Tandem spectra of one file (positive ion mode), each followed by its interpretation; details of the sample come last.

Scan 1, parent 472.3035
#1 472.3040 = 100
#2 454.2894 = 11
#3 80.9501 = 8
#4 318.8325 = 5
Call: The ion is C26H43NNaO5+. This scan alone may not settle the call. RT = 348 s

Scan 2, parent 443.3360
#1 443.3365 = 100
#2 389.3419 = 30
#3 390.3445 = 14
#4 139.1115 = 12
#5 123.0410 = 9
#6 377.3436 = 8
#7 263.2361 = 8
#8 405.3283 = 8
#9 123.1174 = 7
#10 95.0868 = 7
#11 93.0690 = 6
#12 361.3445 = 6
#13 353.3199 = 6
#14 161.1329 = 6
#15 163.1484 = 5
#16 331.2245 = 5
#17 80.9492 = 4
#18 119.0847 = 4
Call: Fragments with one fitting formula: 163.1484 C12H19+, 161.1329 C12H17+, 123.1174 C9H15+. RT = 490 s

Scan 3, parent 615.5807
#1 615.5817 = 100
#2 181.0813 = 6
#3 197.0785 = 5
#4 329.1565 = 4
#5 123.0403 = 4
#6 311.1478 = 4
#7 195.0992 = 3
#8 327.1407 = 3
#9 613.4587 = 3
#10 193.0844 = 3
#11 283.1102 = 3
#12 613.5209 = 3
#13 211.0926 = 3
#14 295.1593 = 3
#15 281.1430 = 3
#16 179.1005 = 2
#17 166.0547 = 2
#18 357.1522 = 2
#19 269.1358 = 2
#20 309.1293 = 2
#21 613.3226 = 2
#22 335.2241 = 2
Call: The ion is C38H76N2NaO2+. This ion alone may not settle the call. RT = 698 s

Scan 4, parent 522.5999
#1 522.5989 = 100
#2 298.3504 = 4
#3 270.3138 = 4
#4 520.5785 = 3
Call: Tentative composition C36H76N+. This scan alone may not settle the call. RT = 587 s

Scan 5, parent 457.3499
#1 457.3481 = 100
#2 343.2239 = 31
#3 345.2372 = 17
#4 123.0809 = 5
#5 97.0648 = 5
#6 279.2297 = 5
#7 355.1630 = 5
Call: Fragments with one fitting formula: 123.0809 C8H11O+, 97.0648 C6H9O+. RT = 511 s

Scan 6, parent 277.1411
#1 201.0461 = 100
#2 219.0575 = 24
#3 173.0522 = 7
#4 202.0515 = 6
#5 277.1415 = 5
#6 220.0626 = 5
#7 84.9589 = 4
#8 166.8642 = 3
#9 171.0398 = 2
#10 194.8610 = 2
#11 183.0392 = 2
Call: The ion is C14H22NaO4+. This ion alone may not settle the call. Some main peaks are unassigned, so the spectrum may be mixed. RT = 333 s

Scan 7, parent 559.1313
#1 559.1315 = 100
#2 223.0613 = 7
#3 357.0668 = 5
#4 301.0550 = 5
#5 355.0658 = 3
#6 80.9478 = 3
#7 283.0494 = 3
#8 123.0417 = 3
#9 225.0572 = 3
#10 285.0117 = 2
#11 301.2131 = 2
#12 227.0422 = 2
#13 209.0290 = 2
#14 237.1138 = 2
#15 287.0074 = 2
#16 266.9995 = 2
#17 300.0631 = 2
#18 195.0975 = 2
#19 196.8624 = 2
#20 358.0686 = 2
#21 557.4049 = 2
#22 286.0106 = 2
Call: Reads as siloxane background ion. This scan alone may not settle the call. Confidence 0.93. RT = 537 s

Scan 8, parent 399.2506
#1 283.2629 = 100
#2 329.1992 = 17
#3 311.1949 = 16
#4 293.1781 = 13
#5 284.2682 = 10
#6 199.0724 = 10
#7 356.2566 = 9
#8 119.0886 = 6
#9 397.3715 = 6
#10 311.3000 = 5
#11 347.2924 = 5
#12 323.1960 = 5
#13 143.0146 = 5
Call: The ion is C18H40O7P+. This ion alone may not settle the call. Some main peaks are unassigned, so the spectrum may be mixed. RT = 439 s

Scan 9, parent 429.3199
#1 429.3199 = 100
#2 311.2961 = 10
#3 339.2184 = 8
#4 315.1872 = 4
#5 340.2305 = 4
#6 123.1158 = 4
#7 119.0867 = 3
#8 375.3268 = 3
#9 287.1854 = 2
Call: The ion is C24H45O6+. This scan alone may not settle the call. RT = 470 s

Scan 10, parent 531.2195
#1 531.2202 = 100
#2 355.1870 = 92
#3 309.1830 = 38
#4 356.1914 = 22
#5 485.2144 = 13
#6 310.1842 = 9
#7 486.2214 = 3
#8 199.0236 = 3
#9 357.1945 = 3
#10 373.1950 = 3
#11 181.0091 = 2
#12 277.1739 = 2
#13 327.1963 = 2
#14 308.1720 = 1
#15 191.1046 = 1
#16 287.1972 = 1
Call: Losses from the precursor: CH2O2 to 485.2144, C6H8O6 to 355.1870. Fragment formulas: 355.1870 C20H28NaO4+, 309.1830 C19H26NaO2+. Ion C26H36NaO10+, likely [M+Na]+ of C26H36O10; structure open. Confidence 0.90. RT = 356 s

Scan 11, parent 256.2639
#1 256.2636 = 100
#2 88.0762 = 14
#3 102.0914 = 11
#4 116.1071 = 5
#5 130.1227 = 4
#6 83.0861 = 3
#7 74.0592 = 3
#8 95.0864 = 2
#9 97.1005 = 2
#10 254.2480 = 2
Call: Fragments: 116.1071 C6H14NO+, 102.0914 C5H12NO+, 88.0762 C4H10NO+. Likely Palmitamide, CCCCCCCCCCCCCCCC(N)=O or a close isomer (C16H33NO, [M+H]+). Confidence 0.77. RT = 496 s.
Chance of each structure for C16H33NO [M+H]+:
Palmitamide, CCCCCCCCCCCCCCCC(N)=O: 77%
not listed: 23%

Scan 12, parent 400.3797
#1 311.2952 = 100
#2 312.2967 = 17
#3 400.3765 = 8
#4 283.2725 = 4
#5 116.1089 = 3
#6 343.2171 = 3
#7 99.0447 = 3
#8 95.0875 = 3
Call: Tentatively 2-hydroxyethyl-dimethyl-(2-octadecanoyloxyethyl)azanium, CCCCCCCCCCCCCCCCCC(=O)OCC[N+](C)(C)CCO or a related isomer (C24H50NO3, [M]+). Confidence 0.58. RT = 495 s.
Chance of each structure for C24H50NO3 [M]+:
2-hydroxyethyl-dimethyl-(2-octadecanoyloxyethyl)azanium, CCCCCCCCCCCCCCCCCC(=O)OCC[N+](C)(C)CCO: 58%
not listed: 42%

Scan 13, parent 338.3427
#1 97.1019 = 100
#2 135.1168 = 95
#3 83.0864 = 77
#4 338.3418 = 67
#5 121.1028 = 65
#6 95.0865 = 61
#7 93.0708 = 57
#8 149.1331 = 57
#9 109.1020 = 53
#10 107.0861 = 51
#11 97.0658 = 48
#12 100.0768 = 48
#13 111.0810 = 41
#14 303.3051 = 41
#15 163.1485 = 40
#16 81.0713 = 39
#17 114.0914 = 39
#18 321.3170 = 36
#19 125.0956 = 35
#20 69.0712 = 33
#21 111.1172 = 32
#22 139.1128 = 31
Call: Losses from the precursor: NH3 to 321.3170, H2O + NH3 to 303.3051. Assigned ions: 135.1168 C10H15+, 97.1019 C7H13+, 95.0865 C7H11+, 83.0864 C6H11+. Ion C22H44NO+, likely [M+H]+ of C22H43NO; structure open. Confidence 0.96. RT = 581 s

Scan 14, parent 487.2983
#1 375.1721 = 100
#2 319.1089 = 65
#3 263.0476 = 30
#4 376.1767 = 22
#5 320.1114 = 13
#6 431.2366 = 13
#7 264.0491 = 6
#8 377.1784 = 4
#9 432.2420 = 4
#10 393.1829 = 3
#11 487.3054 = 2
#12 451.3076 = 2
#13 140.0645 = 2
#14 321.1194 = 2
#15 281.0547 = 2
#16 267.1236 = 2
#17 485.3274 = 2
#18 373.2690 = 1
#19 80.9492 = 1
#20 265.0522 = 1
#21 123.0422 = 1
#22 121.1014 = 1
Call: Losses from the precursor: C4H8 to 431.2366. Assigned ions: 431.2366 C25H36O4P+, 375.1721 C21H28O4P+, 319.1089 C17H20O4P+, 263.0476 C13H12O4P+. Tentatively CC(C)(C)c1cc2c(c(C(C)(C)C)c1)OP(=O)(O)Oc1c(cc(C(C)(C)C)cc1C(C)(C)C)C2 (C29H43O4P, [M+H]+). Likely class: Organic phosphoric acids and derivatives. Confidence 0.52. RT = 492 s.
Chance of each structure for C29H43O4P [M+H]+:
CC(C)(C)c1cc2c(c(C(C)(C)C)c1)OP(=O)(O)Oc1c(cc(C(C)(C)C)cc1C(C)(C)C)C2: 52%
CC(C)(C)c1ccc2c(C(C)(C)C)c1Cc1c(C(C)(C)C)ccc(c1C(C)(C)C)OP(=O)(O)O2: 4%
COP1(=O)Oc2c(cc(C(C)(C)C)cc2C(C)(C)C)-c2cc(C(C)(C)C)cc(C(C)(C)C)c2O1: 4%
CC(C)(C)c1cc2c(c(C(C)(C)C)c1)Cc1c(cc(C(C)(C)C)cc1C(C)(C)C)OP(=O)(O)O2: 4%
not listed: 36%

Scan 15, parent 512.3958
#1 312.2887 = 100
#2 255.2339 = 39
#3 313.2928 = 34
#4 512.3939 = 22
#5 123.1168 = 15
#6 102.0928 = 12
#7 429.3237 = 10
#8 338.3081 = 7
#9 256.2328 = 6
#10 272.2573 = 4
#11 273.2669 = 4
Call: Tentative composition C29H54NO6+. This scan alone may not settle the call. RT = 436 s

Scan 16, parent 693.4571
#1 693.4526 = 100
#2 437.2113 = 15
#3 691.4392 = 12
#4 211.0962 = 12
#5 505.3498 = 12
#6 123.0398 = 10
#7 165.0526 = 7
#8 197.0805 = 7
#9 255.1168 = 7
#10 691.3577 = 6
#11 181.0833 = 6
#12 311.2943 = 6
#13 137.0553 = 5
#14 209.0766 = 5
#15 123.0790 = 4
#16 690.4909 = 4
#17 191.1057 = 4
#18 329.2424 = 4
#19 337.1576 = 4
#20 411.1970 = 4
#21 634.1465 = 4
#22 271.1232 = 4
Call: Tentative composition C37H66NaO10+. This scan alone may not settle the call. RT = 571 s

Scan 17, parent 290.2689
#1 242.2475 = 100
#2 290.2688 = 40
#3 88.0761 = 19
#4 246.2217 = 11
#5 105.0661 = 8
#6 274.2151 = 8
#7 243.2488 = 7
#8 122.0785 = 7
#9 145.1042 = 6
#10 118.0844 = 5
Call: Tentative composition C16H36NO3+. The call may need more than this one scan. Confidence 0.79. RT = 348 s.
Chance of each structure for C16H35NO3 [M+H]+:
N,N-bis(2-hydroxyethyl)dodecan-1-amine oxide, CCCCCCCCCCCC[N+]([O-])(CCO)CCO: 39%
not listed: 61%

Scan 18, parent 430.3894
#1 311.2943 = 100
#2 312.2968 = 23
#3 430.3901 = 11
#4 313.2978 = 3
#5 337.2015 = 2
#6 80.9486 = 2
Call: Tentatively bis(2-hydroxyethyl)-methyl-(2-octadecanoyloxyethyl)azanium, CCCCCCCCCCCCCCCCCC(=O)OCC[N+](C)(CCO)CCO or a related isomer (C25H52NO4, [M]+). Confidence 0.62. RT = 480 s.
Chance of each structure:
bis(2-hydroxyethyl)-methyl-(2-octadecanoyloxyethyl)azanium, CCCCCCCCCCCCCCCCCC(=O)OCC[N+](C)(CCO)CCO as [M]+: 62%
2-(2-prop-2-enoxyethoxy)ethyl octadecanoate, C=CCOCCOCCOC(=O)CCCCCCCCCCCCCCCCC as [M+NH4]+: 4%
2-[2-[2-(methylamino)ethoxy]ethoxy]ethyl octadecanoate, CCCCCCCCCCCCCCCCCC(=O)OCCOCCOCCNC as [M+H]+: 3%
not listed: 31%

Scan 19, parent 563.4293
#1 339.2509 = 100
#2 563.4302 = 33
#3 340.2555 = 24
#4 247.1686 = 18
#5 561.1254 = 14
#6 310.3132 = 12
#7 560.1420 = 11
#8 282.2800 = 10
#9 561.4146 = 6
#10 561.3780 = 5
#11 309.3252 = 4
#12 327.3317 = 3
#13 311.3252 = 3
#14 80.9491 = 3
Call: Tentative composition C32H60NaO6+. This scan alone may not settle the call. Confidence 0.70. RT = 542 s

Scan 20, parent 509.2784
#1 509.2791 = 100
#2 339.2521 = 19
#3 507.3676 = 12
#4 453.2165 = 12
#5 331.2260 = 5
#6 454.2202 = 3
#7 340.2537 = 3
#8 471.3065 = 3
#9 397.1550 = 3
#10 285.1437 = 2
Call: Losses from the precursor: C4H8 to 453.2165. The ion is C29H43NaO4P+. This ion alone may not settle the call. RT = 490 s

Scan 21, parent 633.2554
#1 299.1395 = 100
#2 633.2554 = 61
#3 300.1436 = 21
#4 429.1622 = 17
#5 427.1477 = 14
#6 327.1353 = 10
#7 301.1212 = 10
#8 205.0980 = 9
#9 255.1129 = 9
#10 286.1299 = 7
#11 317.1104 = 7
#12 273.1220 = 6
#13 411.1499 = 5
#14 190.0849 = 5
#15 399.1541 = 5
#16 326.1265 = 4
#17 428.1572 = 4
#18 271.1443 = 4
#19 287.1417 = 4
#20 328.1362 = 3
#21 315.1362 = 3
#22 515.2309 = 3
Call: Assigned ions: 429.1622 C17H25N4O9+, 299.1395 C17H19N2O3+. Tentative composition C33H37N4O9+. Confidence 0.66. RT = 344 s

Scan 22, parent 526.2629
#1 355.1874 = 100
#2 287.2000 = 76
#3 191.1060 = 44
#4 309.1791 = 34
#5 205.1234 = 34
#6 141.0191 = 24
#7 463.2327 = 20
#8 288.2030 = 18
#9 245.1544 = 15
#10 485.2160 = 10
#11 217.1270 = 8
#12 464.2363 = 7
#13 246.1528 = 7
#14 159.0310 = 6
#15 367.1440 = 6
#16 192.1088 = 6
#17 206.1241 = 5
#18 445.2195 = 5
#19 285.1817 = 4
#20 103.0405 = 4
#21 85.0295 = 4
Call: Fragments: 287.2000 C19H27O2+, 205.1234 C13H17O2+, 191.1060 C12H15O2+, 141.0191 C6H5O4+. The ion is C26H40NO10+. Confidence 0.95. RT = 356 s

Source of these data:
Organism: Homo sapiens
Mass spectrometer: maXis
Preparation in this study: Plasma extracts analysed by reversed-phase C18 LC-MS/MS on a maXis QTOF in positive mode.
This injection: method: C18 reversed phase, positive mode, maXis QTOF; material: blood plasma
Data set: ONR - Human-Plasma - QTOF
MassIVE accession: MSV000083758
